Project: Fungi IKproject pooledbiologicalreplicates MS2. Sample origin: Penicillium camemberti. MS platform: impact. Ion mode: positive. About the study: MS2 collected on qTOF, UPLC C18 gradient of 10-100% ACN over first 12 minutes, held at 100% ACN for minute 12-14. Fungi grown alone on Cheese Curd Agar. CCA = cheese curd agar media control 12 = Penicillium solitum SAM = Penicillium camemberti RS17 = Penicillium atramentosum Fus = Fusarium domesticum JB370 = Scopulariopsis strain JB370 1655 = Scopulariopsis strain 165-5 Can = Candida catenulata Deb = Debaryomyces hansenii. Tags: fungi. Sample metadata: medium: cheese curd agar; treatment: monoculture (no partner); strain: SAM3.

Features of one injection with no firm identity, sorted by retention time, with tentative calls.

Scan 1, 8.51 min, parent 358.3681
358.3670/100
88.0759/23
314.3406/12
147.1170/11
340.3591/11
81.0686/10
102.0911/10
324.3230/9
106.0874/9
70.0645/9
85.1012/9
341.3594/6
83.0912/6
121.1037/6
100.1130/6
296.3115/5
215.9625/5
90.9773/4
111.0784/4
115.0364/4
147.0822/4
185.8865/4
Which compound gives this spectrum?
Mass differences fit H2O to 340.3591. Assigned ions: 340.3591 C22H46NO+, 314.3406 C20H44NO+, 88.0759 C4H10NO+. The ion is C22H48NO2+.

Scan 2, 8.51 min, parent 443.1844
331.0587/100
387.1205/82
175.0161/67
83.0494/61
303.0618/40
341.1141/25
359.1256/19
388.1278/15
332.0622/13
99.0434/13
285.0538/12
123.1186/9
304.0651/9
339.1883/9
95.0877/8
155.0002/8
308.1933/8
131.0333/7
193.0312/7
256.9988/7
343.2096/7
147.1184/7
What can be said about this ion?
By mass alone: 147.1184 C11H15+.

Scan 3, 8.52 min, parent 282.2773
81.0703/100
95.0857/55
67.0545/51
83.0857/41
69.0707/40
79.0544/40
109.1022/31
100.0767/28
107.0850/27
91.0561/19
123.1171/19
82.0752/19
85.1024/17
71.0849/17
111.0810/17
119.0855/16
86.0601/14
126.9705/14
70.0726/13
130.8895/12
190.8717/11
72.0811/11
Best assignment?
By mass alone: 95.0857 C7H11+, 81.0703 C6H9+, 67.0545 C5H7+. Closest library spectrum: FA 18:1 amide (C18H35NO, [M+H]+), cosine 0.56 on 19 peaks; too weak to name it.

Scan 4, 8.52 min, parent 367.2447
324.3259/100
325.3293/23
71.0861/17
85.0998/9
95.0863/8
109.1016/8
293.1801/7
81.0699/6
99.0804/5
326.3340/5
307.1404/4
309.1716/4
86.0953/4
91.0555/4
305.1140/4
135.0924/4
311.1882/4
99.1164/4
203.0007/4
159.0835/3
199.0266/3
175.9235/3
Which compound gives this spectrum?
By mass alone: 109.1016 C8H13+, 95.0863 C7H11+, 71.0861 C5H11+.

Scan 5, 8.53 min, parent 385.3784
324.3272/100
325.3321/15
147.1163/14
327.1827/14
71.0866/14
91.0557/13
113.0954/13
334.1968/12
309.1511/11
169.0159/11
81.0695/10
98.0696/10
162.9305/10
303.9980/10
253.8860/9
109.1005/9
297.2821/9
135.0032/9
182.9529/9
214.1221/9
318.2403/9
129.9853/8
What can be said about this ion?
By mass alone: 81.0695 C6H9+, 71.0866 C5H11+. Candidate ion formulas, none certain: C23H49N2O2+, score 0.17.

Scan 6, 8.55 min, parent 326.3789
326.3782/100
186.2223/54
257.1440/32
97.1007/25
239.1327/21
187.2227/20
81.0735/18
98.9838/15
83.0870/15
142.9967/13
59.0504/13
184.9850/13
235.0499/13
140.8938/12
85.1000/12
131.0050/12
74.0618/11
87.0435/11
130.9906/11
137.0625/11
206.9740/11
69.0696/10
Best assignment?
Assigned ions: 186.2223 C12H28N+, 97.1007 C7H13+, 69.0696 C5H9+. Best ion formula, uncertain: C22H48N+. Some main peaks are unassigned, so the spectrum may be mixed.

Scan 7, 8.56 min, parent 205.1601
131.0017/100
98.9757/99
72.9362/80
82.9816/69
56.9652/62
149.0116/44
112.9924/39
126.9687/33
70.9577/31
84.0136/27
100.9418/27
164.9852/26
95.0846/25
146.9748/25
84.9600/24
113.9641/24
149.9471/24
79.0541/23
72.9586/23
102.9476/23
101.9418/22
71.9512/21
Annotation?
By mass alone: 79.0541 C6H7+.

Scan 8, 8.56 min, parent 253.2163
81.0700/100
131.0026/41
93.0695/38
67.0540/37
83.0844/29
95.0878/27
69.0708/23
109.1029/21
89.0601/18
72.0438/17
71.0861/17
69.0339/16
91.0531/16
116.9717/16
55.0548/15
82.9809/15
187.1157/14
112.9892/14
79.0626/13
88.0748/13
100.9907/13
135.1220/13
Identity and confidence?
Peaks explained: 93.0695 C7H9+, 81.0700 C6H9+, 69.0708 C5H9+, 67.0540 C5H7+. The ion is C16H29O2+. Some main peaks are unassigned, so the spectrum may be mixed.

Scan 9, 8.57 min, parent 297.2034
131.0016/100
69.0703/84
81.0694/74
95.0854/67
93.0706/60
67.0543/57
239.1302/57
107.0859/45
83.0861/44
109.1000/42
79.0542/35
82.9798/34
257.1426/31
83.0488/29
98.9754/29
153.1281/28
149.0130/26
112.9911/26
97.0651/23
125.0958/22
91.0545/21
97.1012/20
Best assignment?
The ion is C15H30NaO4+. This ion alone may not settle the call. Confidence 0.97.

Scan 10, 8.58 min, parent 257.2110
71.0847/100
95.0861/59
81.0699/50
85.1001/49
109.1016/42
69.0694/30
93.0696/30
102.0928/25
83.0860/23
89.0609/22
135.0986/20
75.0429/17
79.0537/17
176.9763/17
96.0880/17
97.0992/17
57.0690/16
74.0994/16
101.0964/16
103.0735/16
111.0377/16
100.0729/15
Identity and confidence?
By mass alone: 95.0861 C7H11+, 81.0699 C6H9+, 71.0847 C5H11+.

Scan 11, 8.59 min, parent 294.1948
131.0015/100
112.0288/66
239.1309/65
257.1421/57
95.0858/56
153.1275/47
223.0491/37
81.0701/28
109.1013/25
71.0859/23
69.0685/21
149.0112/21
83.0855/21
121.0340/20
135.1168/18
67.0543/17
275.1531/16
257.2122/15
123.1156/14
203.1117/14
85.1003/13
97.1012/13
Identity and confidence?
By mass alone: 109.1013 C8H13+, 95.0858 C7H11+, 81.0701 C6H9+.

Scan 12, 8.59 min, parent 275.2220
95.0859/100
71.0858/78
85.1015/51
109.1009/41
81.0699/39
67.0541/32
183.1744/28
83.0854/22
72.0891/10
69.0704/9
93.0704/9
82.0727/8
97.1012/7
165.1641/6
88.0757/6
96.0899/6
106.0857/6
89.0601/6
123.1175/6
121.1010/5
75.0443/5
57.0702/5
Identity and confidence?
Fragments: 109.1009 C8H13+, 95.0859 C7H11+, 85.1015 C6H13+, 81.0699 C6H9+, 71.0858 C5H11+, 67.0541 C5H7+. Likely the lipid MG 12:0 (C15H30O4, [M+H]+). Confidence 0.89.

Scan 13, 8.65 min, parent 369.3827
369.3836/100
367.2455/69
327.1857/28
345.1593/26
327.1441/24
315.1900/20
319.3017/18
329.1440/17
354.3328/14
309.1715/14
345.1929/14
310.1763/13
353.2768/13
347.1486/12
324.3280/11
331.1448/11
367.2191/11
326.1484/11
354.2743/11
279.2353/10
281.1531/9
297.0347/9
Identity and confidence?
Unassigned.

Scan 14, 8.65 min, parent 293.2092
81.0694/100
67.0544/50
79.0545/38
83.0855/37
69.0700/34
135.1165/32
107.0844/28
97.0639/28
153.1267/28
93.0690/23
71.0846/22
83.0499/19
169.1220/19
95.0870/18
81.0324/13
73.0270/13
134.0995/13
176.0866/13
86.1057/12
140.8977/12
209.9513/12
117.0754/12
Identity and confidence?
By mass alone: 81.0694 C6H9+, 79.0545 C6H7+, 67.0544 C5H7+.

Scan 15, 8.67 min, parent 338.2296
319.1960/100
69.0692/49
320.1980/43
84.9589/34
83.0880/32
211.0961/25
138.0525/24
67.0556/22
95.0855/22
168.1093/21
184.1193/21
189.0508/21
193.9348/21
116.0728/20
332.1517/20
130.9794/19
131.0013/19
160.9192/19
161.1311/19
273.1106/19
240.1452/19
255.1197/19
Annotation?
By mass alone: 95.0855 C7H11+, 69.0692 C5H9+.

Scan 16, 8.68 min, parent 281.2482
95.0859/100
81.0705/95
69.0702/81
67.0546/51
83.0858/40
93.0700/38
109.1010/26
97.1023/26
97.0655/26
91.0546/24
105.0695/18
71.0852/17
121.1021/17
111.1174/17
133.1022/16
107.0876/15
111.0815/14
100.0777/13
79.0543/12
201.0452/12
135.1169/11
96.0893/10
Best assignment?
Best ion formula, uncertain: C18H33O2+. This ion alone may not settle the call. Confidence 0.80.

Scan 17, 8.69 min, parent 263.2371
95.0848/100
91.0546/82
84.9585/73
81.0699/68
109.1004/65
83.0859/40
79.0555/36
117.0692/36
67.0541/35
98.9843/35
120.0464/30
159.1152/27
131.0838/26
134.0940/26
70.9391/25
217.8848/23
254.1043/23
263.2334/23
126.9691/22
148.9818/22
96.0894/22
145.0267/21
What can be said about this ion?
Main product ions: 95.0848 C7H11+, 91.0546 C7H7+, 81.0699 C6H9+. The ion is C18H31O+. Some main peaks are unassigned, so the spectrum may be mixed.

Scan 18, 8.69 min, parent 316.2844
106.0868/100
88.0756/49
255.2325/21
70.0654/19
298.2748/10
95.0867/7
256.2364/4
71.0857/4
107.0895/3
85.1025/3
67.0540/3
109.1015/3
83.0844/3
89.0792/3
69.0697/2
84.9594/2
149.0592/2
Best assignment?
Fragments: 106.0868 C4H12NO2+, 88.0756 C4H10NO+. [M+H]+ of C18H37NO3; probably N,N-bis(2-hydroxyethyl)tetradecanamide, CCCCCCCCCCCCCC(=O)N(CCO)CCO or a near isomer. Likely class: Fatty Acyls. Confidence 0.72.
Possible structures for C18H37NO3 [M+H]+ (probability): N,N-bis(2-hydroxyethyl)tetradecanamide, CCCCCCCCCCCCCC(=O)N(CCO)CCO, p=0.72 | not listed, p=0.28

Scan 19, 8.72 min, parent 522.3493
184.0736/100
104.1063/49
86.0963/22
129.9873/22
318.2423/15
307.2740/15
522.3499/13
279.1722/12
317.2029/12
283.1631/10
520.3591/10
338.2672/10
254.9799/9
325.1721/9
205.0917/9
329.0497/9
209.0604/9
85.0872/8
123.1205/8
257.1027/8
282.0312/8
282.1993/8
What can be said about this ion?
By mass alone: 104.1063 C5H14NO+, 86.0963 C5H12N+. Commonly read as 104.1063 (choline), though other structures fit.

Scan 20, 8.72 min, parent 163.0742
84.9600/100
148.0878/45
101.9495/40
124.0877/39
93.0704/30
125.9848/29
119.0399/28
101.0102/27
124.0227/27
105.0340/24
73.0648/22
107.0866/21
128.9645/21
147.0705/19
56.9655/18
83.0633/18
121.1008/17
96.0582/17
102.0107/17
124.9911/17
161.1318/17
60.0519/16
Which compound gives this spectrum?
Best ion formula, uncertain: C10H11O2+. The call may need more than this one scan. Some main peaks are unassigned, so the spectrum may be mixed.

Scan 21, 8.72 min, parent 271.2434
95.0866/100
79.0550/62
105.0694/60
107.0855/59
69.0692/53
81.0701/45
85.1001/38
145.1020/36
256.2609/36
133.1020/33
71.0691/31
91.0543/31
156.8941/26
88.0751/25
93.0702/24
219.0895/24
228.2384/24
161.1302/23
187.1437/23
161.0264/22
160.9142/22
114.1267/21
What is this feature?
Fragments: 107.0855 C8H11+, 105.0694 C8H9+, 95.0866 C7H11+, 81.0701 C6H9+, 79.0550 C6H7+, 69.0692 C5H9+. Best ion formula, uncertain: C20H31+. Some main peaks are unassigned, so the spectrum may be mixed.

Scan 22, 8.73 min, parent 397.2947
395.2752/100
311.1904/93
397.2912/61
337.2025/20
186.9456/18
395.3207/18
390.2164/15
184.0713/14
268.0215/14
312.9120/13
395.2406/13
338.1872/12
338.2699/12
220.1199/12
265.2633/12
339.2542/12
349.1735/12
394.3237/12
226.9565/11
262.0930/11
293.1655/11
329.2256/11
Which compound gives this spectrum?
No confident match or formula.
